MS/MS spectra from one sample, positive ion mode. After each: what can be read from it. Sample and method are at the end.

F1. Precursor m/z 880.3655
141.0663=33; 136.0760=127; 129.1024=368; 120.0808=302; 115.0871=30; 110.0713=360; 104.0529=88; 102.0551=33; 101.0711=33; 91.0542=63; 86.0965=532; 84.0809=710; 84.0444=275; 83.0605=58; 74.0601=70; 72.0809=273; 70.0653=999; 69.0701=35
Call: Ion formula probably C41H54N9O11S+. (p = 0.52). It comes off at 6.0 min.
Assigned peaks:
- 136.0760 = C8H10NO+
- 129.1024 = C6H13N2O+
- 120.0808 = C8H10N+
- 110.0713 = C5H8N3+
- 104.0529 = C4H10NS+
- 91.0542 = C7H7+
- 86.0965 = C5H12N+
- 84.0809 = C5H10N+
- 84.0444 = C4H6NO+
- 83.0605 = C4H7N2+
- 74.0601 = C3H8NO+
- 72.0809 = C4H10N+
- 70.0653 = C4H8N+

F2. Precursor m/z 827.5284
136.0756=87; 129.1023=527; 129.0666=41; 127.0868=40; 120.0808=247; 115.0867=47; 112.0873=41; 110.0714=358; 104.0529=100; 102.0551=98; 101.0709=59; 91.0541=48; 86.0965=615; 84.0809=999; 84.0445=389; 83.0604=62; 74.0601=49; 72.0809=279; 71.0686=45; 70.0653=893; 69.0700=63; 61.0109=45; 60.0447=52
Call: Fragments with one fitting formula: 136.0756 C8H10NO+, 129.1023 C6H13N2O+, 120.0808 C8H10N+, 110.0714 C5H8N3+, 102.0551 C4H8NO2+, 101.0709 C4H9N2O+, 86.0965 C5H12N+, 84.0809 C5H10N+, 84.0445 C4H6NO+, 83.0604 C4H7N2+, 72.0809 C4H10N+, 70.0653 C4H8N+, 69.0700 C5H9+, 60.0447 C2H6NO+. Commonly read as 120.0808 (phenylalanine immonium), 110.0714 (histidine immonium), 86.0965 (leucine or isoleucine immonium), though other structures fit. Formula: undetermined. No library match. It comes off at 6.1 min.

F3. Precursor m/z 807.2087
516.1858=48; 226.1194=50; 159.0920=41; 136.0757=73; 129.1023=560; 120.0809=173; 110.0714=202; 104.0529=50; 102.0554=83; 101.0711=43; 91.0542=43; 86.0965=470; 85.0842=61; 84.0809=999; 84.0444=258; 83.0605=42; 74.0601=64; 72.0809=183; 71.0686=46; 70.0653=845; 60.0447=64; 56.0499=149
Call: Fragments with one fitting formula: 136.0757 C8H10NO+, 129.1023 C6H13N2O+, 120.0809 C8H10N+, 110.0714 C5H8N3+, 102.0554 C4H8NO2+, 86.0965 C5H12N+, 84.0809 C5H10N+, 84.0444 C4H6NO+, 74.0601 C3H8NO+, 72.0809 C4H10N+, 70.0653 C4H8N+, 60.0447 C2H6NO+, 56.0499 C3H6N+. Commonly read as 120.0809 (phenylalanine immonium), 110.0714 (histidine immonium), 84.0809 (lysine or pipecolate immonium), though other structures fit. Formula: undetermined. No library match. It comes off at 6.0 min.

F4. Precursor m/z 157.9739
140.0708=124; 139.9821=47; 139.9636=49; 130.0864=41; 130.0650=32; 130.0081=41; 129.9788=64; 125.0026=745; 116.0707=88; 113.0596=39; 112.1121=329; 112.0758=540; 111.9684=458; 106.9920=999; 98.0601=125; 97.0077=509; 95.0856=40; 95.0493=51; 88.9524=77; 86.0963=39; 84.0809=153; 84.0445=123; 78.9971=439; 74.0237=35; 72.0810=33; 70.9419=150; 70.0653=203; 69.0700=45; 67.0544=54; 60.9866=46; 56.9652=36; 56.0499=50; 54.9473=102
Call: Likely inorganic or metal-containing ion. This scan alone may not settle the call. (p = 0.78). It comes off at 1.9 min.

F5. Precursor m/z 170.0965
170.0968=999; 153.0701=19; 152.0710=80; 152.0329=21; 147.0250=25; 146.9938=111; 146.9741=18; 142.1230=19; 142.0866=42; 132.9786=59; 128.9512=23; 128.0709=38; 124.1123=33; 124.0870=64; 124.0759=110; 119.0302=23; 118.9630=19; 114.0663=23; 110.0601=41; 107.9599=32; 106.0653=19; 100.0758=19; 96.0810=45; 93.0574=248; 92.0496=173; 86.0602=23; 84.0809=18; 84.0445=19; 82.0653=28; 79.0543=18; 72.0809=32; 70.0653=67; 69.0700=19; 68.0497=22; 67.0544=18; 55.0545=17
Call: Composition C12H12N+; not identified further. It comes off at 0.5 min.

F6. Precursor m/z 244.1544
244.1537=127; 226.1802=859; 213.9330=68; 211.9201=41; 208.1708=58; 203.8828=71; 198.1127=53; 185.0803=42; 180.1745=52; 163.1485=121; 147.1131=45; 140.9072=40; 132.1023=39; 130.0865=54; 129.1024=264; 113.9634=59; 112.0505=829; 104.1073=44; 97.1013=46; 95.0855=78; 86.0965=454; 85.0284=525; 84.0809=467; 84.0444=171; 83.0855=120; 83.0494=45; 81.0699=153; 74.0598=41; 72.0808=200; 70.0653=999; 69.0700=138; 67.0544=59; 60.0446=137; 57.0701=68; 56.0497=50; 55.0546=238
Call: Ion formula probably C12H22NO4+. This spectrum alone may not be enough to confirm it. (p = 0.58). It comes off at 1.5 min.
Assigned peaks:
- 244.1537 = precursor
- 198.1127 = C10H16NO3+ (loss of C2H6O)
- 185.0803 = C9H13O4+ (loss of C3H9N)
- 97.1013 = C7H13+ (loss of C5H9NO4)
- 95.0855 = C7H11+ (loss of C5H11NO4)
- 85.0284 = C4H5O2+ (loss of C8H17NO2)
- 83.0855 = C6H11+ (loss of C6H11NO4)
- 83.0494 = C5H7O+ (loss of C7H15NO3)
- 81.0699 = C6H9+ (loss of C6H13NO4)
- 69.0700 = C5H9+ (loss of C7H13NO4)
- 67.0544 = C5H7+ (loss of C7H15NO4)
- 57.0701 = C4H9+ (loss of C8H13NO4)
- 55.0546 = C4H7+ (loss of C8H15NO4)

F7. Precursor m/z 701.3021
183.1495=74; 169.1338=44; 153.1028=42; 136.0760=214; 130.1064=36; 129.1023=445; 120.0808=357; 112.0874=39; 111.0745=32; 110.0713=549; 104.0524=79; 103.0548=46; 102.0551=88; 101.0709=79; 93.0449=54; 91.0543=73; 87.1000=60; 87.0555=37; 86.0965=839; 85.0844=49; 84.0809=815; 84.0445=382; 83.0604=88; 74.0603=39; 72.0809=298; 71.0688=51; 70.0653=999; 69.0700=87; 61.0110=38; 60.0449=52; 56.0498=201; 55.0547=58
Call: Fragments with one fitting formula: 136.0760 C8H10NO+, 129.1023 C6H13N2O+, 120.0808 C8H10N+, 110.0713 C5H8N3+, 102.0551 C4H8NO2+, 101.0709 C4H9N2O+, 93.0449 C5H5N2+, 91.0543 C7H7+, 86.0965 C5H12N+, 84.0809 C5H10N+, 84.0445 C4H6NO+, 83.0604 C4H7N2+, 72.0809 C4H10N+, 70.0653 C4H8N+, 69.0700 C5H9+, 60.0449 C2H6NO+, 56.0498 C3H6N+, 55.0547 C4H7+. Commonly read as 136.0760 (tyrosine immonium), 120.0808 (phenylalanine immonium), 110.0713 (histidine immonium), though other structures fit. Formula: undetermined. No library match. It comes off at 2.6 min.

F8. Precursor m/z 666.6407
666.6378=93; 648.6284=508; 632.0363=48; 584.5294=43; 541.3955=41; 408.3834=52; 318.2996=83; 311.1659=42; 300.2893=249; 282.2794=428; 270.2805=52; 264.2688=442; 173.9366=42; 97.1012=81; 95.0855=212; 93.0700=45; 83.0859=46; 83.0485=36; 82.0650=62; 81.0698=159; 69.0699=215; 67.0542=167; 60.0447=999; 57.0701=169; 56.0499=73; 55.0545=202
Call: Tentatively the lipid Cer 42:1;O3 (C42H83NO4, [M+H]+). (p = 0.53). It comes off at 4.9 min.
Assigned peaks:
- 666.6378 = precursor
- 648.6284 = C42H82NO3+ (loss of H2O)
- 408.3834 = C26H50NO2+
- 318.2996 = C18H40NO3+
- 300.2893 = C18H38NO2+
- 282.2794 = C18H36NO+
- 270.2805 = C17H36NO+
- 264.2688 = C18H34N+
- 97.1012 = C7H13+
- 95.0855 = C7H11+
- 93.0700 = C7H9+
- 83.0859 = C6H11+
- 82.0650 = C5H8N+
- 81.0698 = C6H9+
- 69.0699 = C5H9+
- 67.0542 = C5H7+
- 60.0447 = C2H6NO+
- 57.0701 = C4H9+
- 56.0499 = C3H6N+
- 55.0545 = C4H7+

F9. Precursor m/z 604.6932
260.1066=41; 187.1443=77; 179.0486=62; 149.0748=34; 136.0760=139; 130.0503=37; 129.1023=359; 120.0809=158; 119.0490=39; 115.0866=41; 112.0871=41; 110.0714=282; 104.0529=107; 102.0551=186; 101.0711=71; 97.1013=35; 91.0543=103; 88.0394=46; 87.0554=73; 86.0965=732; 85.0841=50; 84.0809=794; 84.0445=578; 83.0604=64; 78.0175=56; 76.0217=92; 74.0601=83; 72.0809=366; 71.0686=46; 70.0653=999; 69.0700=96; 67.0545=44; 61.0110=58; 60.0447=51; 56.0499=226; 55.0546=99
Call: Fragments with one fitting formula: 136.0760 C8H10NO+, 129.1023 C6H13N2O+, 120.0809 C8H10N+, 110.0714 C5H8N3+, 102.0551 C4H8NO2+, 101.0711 C4H9N2O+, 91.0543 C7H7+, 87.0554 C3H7N2O+, 86.0965 C5H12N+, 84.0809 C5H10N+, 84.0445 C4H6NO+, 83.0604 C4H7N2+, 74.0601 C3H8NO+, 72.0809 C4H10N+, 70.0653 C4H8N+, 69.0700 C5H9+, 60.0447 C2H6NO+, 56.0499 C3H6N+, 55.0546 C4H7+. Commonly read as 120.0809 (phenylalanine immonium), 110.0714 (histidine immonium), 86.0965 (leucine or isoleucine immonium), though other structures fit. Formula: undetermined. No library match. It comes off at 2.6 min.

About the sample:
Sample origin: Mus musculus
MS platform: Q Exactive
Sample: method: reverse phase C8, positive ESI, Q Exactive Plus, ddMS2; time: 12 days post infection; material: large intestine tissue; treatment: uninfected control; setting: 2.5 cm from anus; health: healthy
Project: Mice GIMap Large-Intestine Positive
